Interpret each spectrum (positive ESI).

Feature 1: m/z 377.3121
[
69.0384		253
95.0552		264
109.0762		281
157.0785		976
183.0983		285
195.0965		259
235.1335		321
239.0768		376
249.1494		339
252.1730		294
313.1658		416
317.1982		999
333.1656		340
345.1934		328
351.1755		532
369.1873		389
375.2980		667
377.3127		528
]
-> Low-mass fragments fit 109.0762 C6H9N2+. tR 5.3 min.

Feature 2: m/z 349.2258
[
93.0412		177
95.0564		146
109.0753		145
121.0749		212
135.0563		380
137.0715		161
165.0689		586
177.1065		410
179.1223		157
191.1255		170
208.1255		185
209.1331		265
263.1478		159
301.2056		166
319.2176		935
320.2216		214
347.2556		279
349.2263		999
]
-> Low-mass fragments fit 109.0753 C6H9N2+. tR 5.3 min.

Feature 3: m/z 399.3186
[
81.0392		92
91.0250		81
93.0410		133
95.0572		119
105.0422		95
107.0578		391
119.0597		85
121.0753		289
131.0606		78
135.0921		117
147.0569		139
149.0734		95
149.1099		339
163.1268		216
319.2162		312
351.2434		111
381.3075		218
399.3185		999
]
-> Precursor loses H2O to 381.3075. Low-mass fragments fit 135.0921 C8H11N2+, 131.0606 C8H7N2+, 121.0753 C7H9N2+, 119.0597 C7H7N2+. tR 5.3 min.

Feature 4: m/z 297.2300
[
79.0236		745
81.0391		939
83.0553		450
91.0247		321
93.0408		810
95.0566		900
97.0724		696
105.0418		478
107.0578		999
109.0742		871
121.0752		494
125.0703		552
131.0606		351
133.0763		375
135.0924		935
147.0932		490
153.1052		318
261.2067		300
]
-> Low-mass fragments fit 133.0763 C8H9N2+, 121.0752 C7H9N2+. tR 5.4 min.

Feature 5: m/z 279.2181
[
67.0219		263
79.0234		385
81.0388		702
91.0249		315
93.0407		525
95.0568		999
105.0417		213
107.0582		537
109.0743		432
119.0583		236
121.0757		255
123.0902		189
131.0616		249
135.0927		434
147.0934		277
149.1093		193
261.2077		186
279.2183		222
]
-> Precursor loses H2O to 261.2077. Low-mass fragments fit 121.0757 C7H9N2+. tR 5.4 min.

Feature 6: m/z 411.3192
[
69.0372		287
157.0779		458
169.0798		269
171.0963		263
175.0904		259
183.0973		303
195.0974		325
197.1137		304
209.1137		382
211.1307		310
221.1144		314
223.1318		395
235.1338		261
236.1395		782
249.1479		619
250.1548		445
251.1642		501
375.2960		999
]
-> Precursor loses 2 H2O to 375.2960. tR 5.4 min.

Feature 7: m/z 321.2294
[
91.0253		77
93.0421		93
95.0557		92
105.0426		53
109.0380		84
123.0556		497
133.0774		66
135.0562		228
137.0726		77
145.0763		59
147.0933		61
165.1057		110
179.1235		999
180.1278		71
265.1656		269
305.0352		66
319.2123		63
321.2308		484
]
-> Precursor loses C4H8 to 265.1656. Low-mass fragments fit 145.0763 C9H9N2+, 123.0556 C6H7N2O+. tR 5.6 min.

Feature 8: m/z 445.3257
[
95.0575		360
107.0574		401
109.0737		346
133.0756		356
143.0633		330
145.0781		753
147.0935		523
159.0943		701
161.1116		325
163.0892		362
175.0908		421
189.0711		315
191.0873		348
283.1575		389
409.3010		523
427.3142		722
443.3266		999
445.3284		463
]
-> Precursor loses H2O to 427.3142. Low-mass fragments fit 133.0756 C8H9N2+. tR 5.6 min.

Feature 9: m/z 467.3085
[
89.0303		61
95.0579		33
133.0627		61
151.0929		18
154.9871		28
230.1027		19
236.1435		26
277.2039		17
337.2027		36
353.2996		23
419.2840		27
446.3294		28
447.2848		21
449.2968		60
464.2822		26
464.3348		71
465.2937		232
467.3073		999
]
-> Precursor loses H2O to 449.2968. tR 5.6 min.

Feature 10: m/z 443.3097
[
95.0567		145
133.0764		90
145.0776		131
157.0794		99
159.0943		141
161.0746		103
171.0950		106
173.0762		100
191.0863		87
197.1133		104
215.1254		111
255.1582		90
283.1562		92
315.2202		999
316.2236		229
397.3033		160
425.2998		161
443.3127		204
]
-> Precursor loses H2O to 425.2998, CH2O2 to 397.3033. Low-mass fragments fit 133.0764 C8H9N2+. tR 5.6 min.

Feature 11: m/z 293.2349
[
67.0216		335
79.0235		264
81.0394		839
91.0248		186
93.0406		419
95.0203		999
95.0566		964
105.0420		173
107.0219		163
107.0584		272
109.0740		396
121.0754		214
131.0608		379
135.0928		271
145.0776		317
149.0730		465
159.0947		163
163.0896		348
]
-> Low-mass fragments fit 121.0754 C7H9N2+. tR 5.6 min.

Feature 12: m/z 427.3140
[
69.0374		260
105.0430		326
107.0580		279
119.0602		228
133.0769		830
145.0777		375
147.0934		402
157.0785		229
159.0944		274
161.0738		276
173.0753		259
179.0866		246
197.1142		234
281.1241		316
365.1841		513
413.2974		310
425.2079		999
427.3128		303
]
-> Low-mass fragments fit 119.0602 C7H7N2+. tR 5.7 min.

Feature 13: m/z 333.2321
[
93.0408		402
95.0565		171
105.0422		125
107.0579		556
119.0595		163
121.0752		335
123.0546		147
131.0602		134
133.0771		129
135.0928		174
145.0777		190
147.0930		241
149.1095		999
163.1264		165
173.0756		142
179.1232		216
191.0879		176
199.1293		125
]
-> Low-mass fragments fit 131.0602 C8H7N2+, 121.0752 C7H9N2+, 119.0595 C7H7N2+. tR 5.7 min.

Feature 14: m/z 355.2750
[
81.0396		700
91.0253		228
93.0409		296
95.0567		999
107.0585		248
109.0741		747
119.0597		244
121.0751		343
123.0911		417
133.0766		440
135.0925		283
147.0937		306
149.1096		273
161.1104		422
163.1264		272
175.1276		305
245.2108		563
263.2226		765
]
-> Low-mass fragments fit 123.0911 C7H11N2+, 121.0751 C7H9N2+, 119.0597 C7H7N2+. tR 5.7 min.

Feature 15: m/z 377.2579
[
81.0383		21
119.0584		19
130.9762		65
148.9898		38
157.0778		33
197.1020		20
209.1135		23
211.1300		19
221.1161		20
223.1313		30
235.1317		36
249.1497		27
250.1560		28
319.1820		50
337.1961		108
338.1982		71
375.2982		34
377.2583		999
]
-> No annotation. tR 5.8 min.

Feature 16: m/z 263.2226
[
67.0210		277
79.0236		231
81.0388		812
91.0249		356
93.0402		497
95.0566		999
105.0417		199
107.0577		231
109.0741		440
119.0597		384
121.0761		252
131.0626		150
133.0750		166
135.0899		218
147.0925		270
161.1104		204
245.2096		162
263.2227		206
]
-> Low-mass fragments fit 121.0761 C7H9N2+, 119.0597 C7H7N2+. tR 5.8 min.

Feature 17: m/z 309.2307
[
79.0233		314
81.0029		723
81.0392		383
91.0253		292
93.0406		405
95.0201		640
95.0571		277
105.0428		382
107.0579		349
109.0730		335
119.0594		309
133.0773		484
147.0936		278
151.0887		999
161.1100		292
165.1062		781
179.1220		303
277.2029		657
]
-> Precursor loses CH4O to 277.2029. tR 5.8 min.

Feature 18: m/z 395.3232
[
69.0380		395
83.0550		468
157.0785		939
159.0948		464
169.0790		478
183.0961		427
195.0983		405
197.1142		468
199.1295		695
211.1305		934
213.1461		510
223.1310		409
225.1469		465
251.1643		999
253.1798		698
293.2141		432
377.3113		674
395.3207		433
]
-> Precursor loses H2O to 377.3113. tR 5.9 min.

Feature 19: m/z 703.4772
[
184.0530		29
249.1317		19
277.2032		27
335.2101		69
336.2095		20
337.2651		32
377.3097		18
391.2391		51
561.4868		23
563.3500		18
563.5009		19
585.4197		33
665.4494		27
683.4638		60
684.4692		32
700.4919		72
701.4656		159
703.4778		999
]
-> Unassigned. tR 5.9 min.

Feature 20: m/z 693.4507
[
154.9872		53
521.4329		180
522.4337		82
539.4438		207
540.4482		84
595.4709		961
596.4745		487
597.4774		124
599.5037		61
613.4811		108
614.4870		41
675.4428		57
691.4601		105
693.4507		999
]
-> Ion formula probably C39H66O8P+. This scan alone may not settle the call. tR 6.0 min.

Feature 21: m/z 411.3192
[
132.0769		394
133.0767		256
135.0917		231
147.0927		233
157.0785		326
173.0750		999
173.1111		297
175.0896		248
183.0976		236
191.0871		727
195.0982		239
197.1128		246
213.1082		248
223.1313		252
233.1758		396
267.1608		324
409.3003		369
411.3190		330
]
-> Low-mass fragments fit 135.0917 C8H11N2+. tR 6.0 min.

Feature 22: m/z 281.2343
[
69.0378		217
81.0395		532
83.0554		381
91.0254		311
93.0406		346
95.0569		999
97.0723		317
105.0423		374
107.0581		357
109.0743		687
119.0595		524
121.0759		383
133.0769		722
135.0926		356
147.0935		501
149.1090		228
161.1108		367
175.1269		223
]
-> Low-mass fragments fit 121.0759 C7H9N2+. tR 6.0 min.

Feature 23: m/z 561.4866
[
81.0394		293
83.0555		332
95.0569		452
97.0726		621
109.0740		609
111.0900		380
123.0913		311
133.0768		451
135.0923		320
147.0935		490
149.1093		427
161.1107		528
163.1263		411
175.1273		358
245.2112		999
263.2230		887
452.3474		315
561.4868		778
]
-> Low-mass fragments fit 123.0913 C7H11N2+. tR 6.0 min.

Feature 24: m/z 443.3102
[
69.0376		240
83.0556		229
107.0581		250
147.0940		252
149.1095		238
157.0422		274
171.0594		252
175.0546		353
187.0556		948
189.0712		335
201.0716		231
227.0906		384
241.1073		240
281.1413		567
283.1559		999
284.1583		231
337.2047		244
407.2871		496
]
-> Precursor loses 2 H2O to 407.2871. tR 6.1 min.

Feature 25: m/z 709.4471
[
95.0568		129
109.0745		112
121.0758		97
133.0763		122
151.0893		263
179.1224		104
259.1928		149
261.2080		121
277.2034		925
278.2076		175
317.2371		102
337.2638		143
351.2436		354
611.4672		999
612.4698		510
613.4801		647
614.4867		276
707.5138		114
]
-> Precursor loses H3PO4 to 611.4672. Low-mass fragments fit 133.0763 C8H9N2+, 121.0758 C7H9N2+. tR 6.1 min.

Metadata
Organism or sample type: Collybia cirrhata
Acquired on: impact HD
Material: mushroom fruiting body tissue
Extract: methanol
Setting: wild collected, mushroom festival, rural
Study: Mount Pisgah Mushrooms 2019 Samples
Keywords: Mushrooms, Mount Pisgah
